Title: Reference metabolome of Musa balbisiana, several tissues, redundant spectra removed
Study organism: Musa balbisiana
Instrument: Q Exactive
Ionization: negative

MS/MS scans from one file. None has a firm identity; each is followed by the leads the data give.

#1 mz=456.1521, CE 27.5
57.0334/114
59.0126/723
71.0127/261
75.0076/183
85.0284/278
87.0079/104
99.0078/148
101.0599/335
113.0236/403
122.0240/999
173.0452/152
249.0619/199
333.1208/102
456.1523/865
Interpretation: C20H26NO11-; most likely C20H27NO11 as [M-H]-. No structure assigned.

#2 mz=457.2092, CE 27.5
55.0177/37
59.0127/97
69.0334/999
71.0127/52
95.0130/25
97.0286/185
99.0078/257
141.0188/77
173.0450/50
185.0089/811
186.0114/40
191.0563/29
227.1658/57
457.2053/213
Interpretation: Formula candidates: C23H29N4O6- 0.38.

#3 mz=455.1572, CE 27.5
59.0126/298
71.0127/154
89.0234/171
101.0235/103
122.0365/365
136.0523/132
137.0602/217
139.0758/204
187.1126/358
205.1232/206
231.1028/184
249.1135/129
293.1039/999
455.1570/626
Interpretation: Formula candidates: C22H23N4O7- 0.42. Precursor loses C6H10O5 to 293.1039. Small ions: 122.0365 C5H4N3O-.

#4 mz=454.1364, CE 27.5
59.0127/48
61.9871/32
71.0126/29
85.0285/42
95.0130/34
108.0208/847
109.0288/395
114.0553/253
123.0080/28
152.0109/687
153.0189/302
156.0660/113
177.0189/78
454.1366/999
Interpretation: Formula candidates: C21H20N5O7- 0.11. Small ions: 108.0208 C4H2N3O-.

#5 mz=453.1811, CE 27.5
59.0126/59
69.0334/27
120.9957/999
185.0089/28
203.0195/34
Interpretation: Formula candidates: C20H29N4O6S- 0.27.

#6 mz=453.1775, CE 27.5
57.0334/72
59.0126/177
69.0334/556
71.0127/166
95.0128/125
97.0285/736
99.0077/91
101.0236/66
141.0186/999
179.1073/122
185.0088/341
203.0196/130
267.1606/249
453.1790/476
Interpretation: Formula candidates: C23H25N4O6- 0.10.

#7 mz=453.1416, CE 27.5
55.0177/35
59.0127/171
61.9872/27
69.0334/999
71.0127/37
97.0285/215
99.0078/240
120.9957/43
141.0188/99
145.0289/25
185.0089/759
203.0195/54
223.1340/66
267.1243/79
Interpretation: Formula candidates: C22H21N4O7- 0.39.

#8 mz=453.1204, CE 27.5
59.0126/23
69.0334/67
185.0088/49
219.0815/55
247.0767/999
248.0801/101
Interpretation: Formula candidates: C25H17N4O5- 0.48.

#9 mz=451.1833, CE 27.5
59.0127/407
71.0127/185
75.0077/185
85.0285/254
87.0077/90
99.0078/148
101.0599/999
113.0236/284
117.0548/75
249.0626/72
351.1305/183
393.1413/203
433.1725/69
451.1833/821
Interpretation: Formula candidates: C20H27N4O8- 0.56. Top candidate: [M-H]- of C20H28N4O8. Under C20H27N4O8-: main product ions: 433.1725 C20H25N4O7-, 393.1413 C17H21N4O7-.

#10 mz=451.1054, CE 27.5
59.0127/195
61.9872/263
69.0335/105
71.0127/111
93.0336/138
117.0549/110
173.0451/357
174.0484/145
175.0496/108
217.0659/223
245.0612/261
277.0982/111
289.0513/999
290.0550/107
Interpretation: Formula candidates: C20H18F3N4O3S- 0.28.

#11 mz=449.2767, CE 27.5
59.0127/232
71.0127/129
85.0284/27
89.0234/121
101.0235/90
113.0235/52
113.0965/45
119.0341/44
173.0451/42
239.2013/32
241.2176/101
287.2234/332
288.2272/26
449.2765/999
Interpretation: Formula candidates: C23H37N4O5- 0.21. Precursor loses C6H10O5 to 287.2234.

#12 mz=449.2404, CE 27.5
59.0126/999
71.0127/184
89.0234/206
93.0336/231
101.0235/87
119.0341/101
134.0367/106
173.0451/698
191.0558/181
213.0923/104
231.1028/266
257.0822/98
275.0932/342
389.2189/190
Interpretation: Formula candidates: C22H33N4O6- 0.18.

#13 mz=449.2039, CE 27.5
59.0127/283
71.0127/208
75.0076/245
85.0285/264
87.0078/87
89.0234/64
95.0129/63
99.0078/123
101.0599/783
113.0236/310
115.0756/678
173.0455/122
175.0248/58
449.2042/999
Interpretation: Formula candidates: C21H29N4O7- 0.29.

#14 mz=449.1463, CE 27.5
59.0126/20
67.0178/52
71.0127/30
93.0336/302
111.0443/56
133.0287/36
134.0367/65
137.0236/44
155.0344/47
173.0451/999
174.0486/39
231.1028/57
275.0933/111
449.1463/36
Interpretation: Formula candidates: C23H21N4O6- 0.23.

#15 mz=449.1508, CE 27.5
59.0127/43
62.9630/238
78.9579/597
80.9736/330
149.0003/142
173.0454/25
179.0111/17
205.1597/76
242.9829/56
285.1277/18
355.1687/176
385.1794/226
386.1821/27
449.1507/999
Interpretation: C19H31O8P2-; most likely C19H32O8P2 as [M-H]-. No structure assigned.

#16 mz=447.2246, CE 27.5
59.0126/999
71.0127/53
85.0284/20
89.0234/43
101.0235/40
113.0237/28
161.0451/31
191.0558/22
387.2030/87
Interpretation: Formula candidates: C22H31N4O6- 0.14.

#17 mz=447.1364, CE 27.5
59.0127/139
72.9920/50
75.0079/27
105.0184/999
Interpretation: Formula candidates: C16H23N4O11- 0.13.

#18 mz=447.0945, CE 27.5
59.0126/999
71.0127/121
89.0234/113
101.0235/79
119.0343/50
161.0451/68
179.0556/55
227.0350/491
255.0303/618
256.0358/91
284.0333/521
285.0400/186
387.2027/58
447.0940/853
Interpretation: Formula candidates: C22H15N4O7- 0.31.

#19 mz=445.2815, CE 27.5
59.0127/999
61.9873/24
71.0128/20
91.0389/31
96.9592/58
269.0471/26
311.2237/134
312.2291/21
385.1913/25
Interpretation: Formula candidates: C24H37N4O4- 0.10.

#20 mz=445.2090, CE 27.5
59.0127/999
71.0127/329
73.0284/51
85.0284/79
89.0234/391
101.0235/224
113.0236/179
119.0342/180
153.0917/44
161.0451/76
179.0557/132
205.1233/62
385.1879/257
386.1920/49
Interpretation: Formula candidates: C22H29N4O6- 0.30. Precursor loses C2H4O2 to 385.1879.

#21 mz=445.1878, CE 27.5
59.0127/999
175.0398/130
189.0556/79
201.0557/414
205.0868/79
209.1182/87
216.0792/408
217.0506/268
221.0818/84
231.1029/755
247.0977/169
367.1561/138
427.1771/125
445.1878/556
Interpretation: Ion formula probably C24H29O8-. Confidence 0.59.
Annotated peaks: 175.0398 C10H7O3- | 189.0556 C11H9O3- | 201.0557 C12H9O3- | 205.0868 C12H13O3- | 209.1182 C12H17O3- | 216.0792 C13H12O3-• | 217.0506 C12H9O4- | 221.0818 C12H13O4- | 231.1029 C14H15O3- | 247.0977 C14H15O4- | 367.1561 C22H23O5- loss of C2H6O3 | 427.1771 C24H27O7- loss of H2O | 445.1878 precursor

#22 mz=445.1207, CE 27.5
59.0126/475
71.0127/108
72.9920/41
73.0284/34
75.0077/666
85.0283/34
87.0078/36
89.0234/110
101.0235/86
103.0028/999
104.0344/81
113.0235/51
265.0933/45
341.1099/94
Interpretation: Formula candidates: C16H21N4O11- 0.10.

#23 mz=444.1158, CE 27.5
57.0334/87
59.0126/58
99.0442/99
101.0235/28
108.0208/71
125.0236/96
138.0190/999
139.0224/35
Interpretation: Formula candidates: C19H18N5O8- 0.24. Small ions: 108.0208 C4H2N3O-.

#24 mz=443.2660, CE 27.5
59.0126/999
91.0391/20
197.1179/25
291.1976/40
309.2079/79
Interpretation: Formula candidates: C24H35N4O4- 0.18.

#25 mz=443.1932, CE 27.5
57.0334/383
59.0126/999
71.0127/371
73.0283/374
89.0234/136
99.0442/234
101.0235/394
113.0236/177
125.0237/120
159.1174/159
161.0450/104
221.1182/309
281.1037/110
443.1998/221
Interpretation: Formula candidates: C22H27N4O6- 0.18.

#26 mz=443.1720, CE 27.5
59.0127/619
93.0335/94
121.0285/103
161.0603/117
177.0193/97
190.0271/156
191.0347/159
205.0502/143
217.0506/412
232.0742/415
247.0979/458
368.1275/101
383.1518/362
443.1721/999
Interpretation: Ion formula probably C24H27O8-. Confidence 0.53.
Annotated peaks: 161.0603 C10H9O2- | 177.0193 C9H5O4- | 190.0271 C10H6O4-• | 191.0347 C10H7O4- | 205.0502 C11H9O4- | 217.0506 C12H9O4- | 232.0742 C13H12O4-• | 247.0979 C14H15O4- | 368.1275 C21H20O6-• | 383.1518 C22H23O6- loss of C2H4O2 | 443.1721 precursor

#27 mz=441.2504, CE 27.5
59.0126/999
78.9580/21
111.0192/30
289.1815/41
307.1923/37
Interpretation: Formula candidates: C24H33N4O4- 0.15.

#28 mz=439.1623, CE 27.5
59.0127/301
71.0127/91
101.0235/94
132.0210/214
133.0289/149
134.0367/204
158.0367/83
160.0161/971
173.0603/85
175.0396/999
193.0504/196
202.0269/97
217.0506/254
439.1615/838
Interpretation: Formula candidates: C22H23N4O6- 0.56. Top candidate: [M-H]- of C22H24N4O6. Under C22H23N4O6-: peaks explained: 217.0506 C12H9O4-, 193.0504 C10H9O4-, 175.0396 C10H7O3-, 173.0603 C11H9O2-, 134.0367 C6H4N3O-, 133.0289 C8H5O2-.

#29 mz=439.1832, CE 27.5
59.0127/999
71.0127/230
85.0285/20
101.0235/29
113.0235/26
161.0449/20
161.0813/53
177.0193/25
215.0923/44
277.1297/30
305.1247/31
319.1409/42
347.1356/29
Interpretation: Composition C18H31O12-; not identified further.
